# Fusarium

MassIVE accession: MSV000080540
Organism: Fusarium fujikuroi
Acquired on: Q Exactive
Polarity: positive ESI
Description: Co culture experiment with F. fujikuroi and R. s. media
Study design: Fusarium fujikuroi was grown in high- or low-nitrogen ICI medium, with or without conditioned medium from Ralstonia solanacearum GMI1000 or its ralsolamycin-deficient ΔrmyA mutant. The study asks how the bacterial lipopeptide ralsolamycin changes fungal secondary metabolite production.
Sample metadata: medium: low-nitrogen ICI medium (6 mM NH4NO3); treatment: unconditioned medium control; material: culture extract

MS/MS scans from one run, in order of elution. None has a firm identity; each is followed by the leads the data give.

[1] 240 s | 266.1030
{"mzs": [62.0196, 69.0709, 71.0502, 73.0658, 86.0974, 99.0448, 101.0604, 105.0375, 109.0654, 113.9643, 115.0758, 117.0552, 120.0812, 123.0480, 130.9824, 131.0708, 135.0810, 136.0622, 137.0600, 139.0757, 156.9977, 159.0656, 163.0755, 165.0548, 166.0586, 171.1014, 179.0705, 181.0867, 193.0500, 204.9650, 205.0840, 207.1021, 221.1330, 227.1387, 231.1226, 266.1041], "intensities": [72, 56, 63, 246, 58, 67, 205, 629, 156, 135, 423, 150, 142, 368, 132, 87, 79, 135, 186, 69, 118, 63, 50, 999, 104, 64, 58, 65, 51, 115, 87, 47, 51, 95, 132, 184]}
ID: Best ion formula, uncertain: C13H16NO5+. Confidence 0.58.
Peaks: 69.0709: C5H9+ | 71.0502: C4H7O+ | 73.0658: C4H9O+ | 86.0974: C5H12N+ | 99.0448: C5H7O2+ | 101.0604: C5H9O2+ | 109.0654: C7H9O+ | 115.0758: C6H11O2+ | 117.0552: C5H9O3+ | 120.0812: C8H10N+ | 131.0708: C6H11O3+ | 135.0810: C9H11O+ | 137.0600: C8H9O2+ | 139.0757: C8H11O2+ | 159.0656: C7H11O4+ | 163.0755: C10H11O2+ | 165.0548: C9H9O3+ | 179.0705: C10H11O3+ | 181.0867: C10H13O3+ | 193.0500: C10H9O4+ | 207.1021: C12H15O3+ | 266.1041: C13H16NO5+ (precursor)

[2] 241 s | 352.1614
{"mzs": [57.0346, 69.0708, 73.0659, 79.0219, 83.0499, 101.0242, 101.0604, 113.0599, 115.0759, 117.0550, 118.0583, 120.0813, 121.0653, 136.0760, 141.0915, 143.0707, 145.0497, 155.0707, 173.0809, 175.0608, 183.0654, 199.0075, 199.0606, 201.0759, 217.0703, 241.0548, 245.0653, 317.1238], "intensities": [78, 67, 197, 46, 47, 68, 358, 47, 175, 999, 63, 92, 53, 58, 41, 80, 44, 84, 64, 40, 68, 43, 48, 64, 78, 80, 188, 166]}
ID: Low-mass fragments fit 120.0813 C8H10N+, 117.0550 C5H9O3+, 101.0604 C5H9O2+, 101.0242 C4H5O3+, 73.0659 C4H9O+, 69.0708 C5H9+, 57.0346 C3H5O+. Ranked ion formulas (unconfirmed): C14H26NO9+, score 0.27.

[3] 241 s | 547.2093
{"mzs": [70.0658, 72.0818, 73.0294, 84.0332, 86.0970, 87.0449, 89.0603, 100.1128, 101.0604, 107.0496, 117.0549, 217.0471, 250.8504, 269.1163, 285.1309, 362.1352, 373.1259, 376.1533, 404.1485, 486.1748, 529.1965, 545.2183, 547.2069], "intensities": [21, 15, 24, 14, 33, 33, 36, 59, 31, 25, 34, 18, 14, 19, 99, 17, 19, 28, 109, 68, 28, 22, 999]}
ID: Low-mass fragments fit 117.0549 C5H9O3+, 101.0604 C5H9O2+, 100.1128 C6H14N+, 89.0603 C4H9O2+, 87.0449 C4H7O2+, 86.0970 C5H12N+, 73.0294 C3H5O2+, 72.0818 C4H10N+, 70.0658 C4H8N+. Commonly read as 89.0603 (polyethylene glycol unit), 86.0970 (leucine or isoleucine immonium), 70.0658 (proline immonium), though other structures fit. Ranked ion formulas (unconfirmed): C27H35N2O8S+, score 0.14.

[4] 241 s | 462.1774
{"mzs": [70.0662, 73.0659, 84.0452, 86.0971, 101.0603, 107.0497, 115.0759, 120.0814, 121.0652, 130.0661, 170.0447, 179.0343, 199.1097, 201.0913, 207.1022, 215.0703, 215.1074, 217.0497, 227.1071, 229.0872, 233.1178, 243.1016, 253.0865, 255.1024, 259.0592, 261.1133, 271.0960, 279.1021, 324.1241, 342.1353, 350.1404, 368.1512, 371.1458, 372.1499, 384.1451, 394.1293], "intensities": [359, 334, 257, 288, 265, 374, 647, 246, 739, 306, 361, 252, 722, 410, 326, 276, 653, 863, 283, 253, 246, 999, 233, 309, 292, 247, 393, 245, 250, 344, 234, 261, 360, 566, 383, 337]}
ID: Low-mass fragments fit 130.0661 C9H8N+, 120.0814 C8H10N+, 107.0497 C7H7O+, 101.0603 C5H9O2+, 86.0971 C5H12N+, 84.0452 C4H6NO+, 73.0659 C4H9O+, 70.0662 C4H8N+. Commonly read as 130.0661 (indole methylene), 120.0814 (phenylalanine immonium), 86.0971 (leucine or isoleucine immonium), though other structures fit.

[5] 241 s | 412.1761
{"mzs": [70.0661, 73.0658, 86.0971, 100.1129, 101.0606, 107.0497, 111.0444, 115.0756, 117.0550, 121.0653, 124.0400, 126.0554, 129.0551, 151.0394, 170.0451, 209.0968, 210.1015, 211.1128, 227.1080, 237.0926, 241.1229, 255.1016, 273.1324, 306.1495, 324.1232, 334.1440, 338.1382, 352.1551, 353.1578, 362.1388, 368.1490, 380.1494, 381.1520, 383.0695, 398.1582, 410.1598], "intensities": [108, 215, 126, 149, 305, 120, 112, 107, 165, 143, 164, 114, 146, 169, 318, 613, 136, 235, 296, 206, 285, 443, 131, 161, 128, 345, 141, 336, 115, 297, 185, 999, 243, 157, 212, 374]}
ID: Likely metal adduct ion. Confidence 0.51.

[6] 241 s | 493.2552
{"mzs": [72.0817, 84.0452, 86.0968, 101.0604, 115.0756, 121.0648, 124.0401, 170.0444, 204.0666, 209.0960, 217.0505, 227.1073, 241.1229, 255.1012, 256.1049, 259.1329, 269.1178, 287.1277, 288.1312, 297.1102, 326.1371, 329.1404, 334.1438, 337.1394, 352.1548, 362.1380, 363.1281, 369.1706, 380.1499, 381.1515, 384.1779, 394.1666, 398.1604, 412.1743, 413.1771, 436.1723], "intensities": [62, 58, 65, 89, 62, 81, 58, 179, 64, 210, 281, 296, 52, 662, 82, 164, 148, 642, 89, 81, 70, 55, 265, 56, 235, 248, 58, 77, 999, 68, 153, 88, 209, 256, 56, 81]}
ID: Low-mass fragments fit 124.0401 C6H6NO2+, 101.0604 C5H9O2+, 86.0968 C5H12N+, 84.0452 C4H6NO+, 72.0817 C4H10N+. Ranked ion formulas (unconfirmed): C25H37N2O8+, score 0.10.

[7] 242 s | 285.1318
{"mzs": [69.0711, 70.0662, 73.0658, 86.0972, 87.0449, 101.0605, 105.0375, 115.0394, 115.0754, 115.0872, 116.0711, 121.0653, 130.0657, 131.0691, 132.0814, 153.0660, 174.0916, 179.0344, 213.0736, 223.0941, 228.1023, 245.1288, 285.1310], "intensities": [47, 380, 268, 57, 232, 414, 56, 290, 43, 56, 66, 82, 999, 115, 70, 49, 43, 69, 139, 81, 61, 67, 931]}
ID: Low-mass fragments fit 132.0814 C9H10N+, 130.0657 C9H8N+, 116.0711 C5H10NO2+, 115.0872 C5H11N2O+, 115.0394 C5H7O3+, 101.0605 C5H9O2+, 87.0449 C4H7O2+, 86.0972 C5H12N+, 73.0658 C4H9O+, 70.0662 C4H8N+. Commonly read as 130.0657 (indole methylene), 70.0662 (proline immonium), though other structures fit.

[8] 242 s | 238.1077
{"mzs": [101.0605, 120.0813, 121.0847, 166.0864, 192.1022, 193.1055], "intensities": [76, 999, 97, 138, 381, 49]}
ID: C12H16NO4+; most likely C12H15NO4 as [M+H]+. No structure assigned. Likely class: Carboxylic acids and derivatives. Confidence 0.98.
Peaks: 101.0605: C5H9O2+ | 120.0813: C8H10N+ | 166.0864: C9H12NO2+ | 192.1022: C11H14NO2+
Chance of each structure for C12H15NO4 [M+H]+: 0.30 N-lactoyl-phenylalanine, CC(O)C(=O)NC(Cc1ccccc1)C(=O)O | 0.70 something else

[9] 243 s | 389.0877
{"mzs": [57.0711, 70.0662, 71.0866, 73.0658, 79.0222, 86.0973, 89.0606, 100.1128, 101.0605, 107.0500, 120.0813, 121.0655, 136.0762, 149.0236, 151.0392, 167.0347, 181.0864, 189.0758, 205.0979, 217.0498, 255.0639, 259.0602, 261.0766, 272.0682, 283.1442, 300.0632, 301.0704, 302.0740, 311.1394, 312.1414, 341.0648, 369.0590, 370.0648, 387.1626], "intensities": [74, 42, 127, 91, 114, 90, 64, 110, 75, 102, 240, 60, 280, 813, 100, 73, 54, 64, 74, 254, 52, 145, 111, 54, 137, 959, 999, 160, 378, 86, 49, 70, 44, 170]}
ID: Low-mass fragments fit 121.0655 C8H9O+, 120.0813 C8H10N+, 107.0500 C7H7O+, 101.0605 C5H9O2+, 100.1128 C6H14N+, 89.0606 C4H9O2+, 86.0973 C5H12N+, 73.0658 C4H9O+, 71.0866 C5H11+, 57.0711 C4H9+. Commonly read as 120.0813 (phenylalanine immonium), though other structures fit.

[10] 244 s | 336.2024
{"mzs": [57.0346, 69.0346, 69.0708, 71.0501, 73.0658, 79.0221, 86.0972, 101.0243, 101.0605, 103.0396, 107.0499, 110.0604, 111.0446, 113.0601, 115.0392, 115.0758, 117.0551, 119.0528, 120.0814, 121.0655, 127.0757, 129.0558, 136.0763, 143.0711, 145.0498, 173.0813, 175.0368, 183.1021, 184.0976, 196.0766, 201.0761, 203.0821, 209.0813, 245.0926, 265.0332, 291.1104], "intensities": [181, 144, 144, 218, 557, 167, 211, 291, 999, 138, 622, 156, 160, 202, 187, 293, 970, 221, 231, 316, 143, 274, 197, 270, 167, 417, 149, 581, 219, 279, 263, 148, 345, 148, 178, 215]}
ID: Low-mass fragments fit 143.0711 C7H11O3+, 129.0558 C6H9O3+, 121.0655 C8H9O+, 120.0814 C8H10N+, 117.0551 C5H9O3+, 115.0392 C5H7O3+, 111.0446 C6H7O2+, 107.0499 C7H7O+, 103.0396 C4H7O3+, 101.0605 C5H9O2+, 101.0243 C4H5O3+, 86.0972 C5H12N+, 73.0658 C4H9O+, 71.0501 C4H7O+, 69.0708 C5H9+, 69.0346 C4H5O+, 57.0346 C3H5O+. Commonly read as 120.0814 (phenylalanine immonium), 86.0972 (leucine or isoleucine immonium), though other structures fit. Ranked ion formulas (unconfirmed): C15H30NO7+, score 0.39.

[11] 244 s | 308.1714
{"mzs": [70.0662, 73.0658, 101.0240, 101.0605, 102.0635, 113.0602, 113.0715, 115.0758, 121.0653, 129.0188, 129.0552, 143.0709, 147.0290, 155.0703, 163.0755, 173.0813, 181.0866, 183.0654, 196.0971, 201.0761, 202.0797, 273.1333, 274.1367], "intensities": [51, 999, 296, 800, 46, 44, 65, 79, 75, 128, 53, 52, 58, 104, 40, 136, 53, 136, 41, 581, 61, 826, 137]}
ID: Low-mass fragments fit 113.0715 C5H9N2O+, 101.0605 C5H9O2+, 101.0240 C4H5O3+, 73.0658 C4H9O+, 70.0662 C4H8N+. Ranked ion formulas (unconfirmed): C13H26NO7+, score 0.13.

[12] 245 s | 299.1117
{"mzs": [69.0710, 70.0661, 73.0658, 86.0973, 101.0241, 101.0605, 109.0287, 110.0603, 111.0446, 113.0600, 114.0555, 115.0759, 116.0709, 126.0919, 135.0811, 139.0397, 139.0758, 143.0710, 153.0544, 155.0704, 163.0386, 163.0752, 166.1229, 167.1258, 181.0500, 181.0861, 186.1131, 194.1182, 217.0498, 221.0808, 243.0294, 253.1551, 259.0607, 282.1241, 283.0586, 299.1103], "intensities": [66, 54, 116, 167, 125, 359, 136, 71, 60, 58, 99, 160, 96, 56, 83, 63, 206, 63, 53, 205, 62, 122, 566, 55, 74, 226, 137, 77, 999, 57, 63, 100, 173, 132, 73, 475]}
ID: Probably not a sample metabolite as such: calcium adduct ion, CaC8H23N2O7+. Confidence 0.53.

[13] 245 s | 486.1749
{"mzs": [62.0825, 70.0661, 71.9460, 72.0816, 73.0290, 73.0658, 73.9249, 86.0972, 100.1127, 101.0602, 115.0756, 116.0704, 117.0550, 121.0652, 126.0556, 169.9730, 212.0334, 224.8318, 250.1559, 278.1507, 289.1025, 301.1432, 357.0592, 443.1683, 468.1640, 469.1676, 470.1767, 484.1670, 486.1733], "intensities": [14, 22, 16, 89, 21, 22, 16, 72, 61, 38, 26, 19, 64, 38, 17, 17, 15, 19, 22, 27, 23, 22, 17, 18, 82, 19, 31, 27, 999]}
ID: Ranked ion formulas (unconfirmed): C25H28NO9+, score 0.87. Under C25H28NO9+: assigned ions: 468.1640 C25H26NO8+, 301.1432 C18H21O4+, 289.1025 C23H13+, 126.0556 C6H8NO2+, 121.0652 C8H9O+, 117.0550 C5H9O3+, 116.0704 C5H10NO2+, 115.0756 C6H11O2+, 101.0602 C5H9O2+, 100.1127 C6H14N+, 86.0972 C5H12N+, 73.0658 C4H9O+, 73.0290 C3H5O2+, 72.0816 C4H10N+, 70.0661 C4H8N+.

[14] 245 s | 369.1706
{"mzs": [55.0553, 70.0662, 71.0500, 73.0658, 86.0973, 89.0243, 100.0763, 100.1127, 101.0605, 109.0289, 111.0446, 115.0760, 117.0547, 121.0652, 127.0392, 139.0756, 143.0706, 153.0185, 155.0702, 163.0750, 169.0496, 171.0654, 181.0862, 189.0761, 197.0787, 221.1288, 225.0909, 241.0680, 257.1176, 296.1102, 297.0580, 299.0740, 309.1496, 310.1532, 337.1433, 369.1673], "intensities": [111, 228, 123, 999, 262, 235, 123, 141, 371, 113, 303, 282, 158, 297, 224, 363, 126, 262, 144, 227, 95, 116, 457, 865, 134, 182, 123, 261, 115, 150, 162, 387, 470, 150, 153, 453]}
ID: Precursor loses C2H4O2 to 309.1496. Low-mass fragments fit 117.0547 C5H9O3+, 115.0760 C6H11O2+, 111.0446 C6H7O2+, 109.0289 C6H5O2+, 101.0605 C5H9O2+, 100.1127 C6H14N+, 100.0763 C5H10NO+, 89.0243 C3H5O3+, 86.0973 C5H12N+, 73.0658 C4H9O+, 71.0500 C4H7O+, 70.0662 C4H8N+, 55.0553 C4H7+. Commonly read as 86.0973 (leucine or isoleucine immonium), 70.0662 (proline immonium), though other structures fit.

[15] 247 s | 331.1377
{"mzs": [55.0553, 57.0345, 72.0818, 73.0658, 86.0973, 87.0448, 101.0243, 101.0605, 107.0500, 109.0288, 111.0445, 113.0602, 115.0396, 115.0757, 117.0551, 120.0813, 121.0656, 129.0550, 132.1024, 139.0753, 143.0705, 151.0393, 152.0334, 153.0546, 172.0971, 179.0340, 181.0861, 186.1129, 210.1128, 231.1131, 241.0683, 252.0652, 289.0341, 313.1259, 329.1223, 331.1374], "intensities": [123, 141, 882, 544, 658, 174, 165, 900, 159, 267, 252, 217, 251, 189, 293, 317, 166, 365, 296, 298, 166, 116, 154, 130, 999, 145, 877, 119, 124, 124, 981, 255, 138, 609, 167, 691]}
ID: Low-mass fragments fit 121.0656 C8H9O+, 120.0813 C8H10N+, 117.0551 C5H9O3+, 115.0396 C5H7O3+, 107.0500 C7H7O+, 101.0605 C5H9O2+, 101.0243 C4H5O3+, 87.0448 C4H7O2+, 86.0973 C5H12N+, 73.0658 C4H9O+, 72.0818 C4H10N+, 57.0345 C3H5O+, 55.0553 C4H7+. Commonly read as 120.0813 (phenylalanine immonium), 86.0973 (leucine or isoleucine immonium), though other structures fit.

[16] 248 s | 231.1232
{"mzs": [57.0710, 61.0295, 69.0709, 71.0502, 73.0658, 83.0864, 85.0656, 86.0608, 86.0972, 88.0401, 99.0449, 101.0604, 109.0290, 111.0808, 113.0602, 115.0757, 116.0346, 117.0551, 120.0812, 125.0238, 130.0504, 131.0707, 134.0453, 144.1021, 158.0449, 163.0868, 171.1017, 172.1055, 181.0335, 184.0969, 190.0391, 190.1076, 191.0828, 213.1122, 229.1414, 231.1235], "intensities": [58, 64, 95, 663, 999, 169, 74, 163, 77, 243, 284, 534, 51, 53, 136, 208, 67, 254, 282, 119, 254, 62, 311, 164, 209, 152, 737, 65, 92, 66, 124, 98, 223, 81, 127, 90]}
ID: Precursor loses C2H4O2 to 171.1017. Low-mass fragments fit 120.0812 C8H10N+, 117.0551 C5H9O3+, 101.0604 C5H9O2+, 99.0449 C5H7O2+, 86.0972 C5H12N+, 86.0608 C4H8NO+, 85.0656 C5H9O+, 83.0864 C6H11+, 73.0658 C4H9O+, 71.0502 C4H7O+, 69.0709 C5H9+, 61.0295 C2H5O2+, 57.0710 C4H9+. Commonly read as 120.0812 (phenylalanine immonium), though other structures fit.
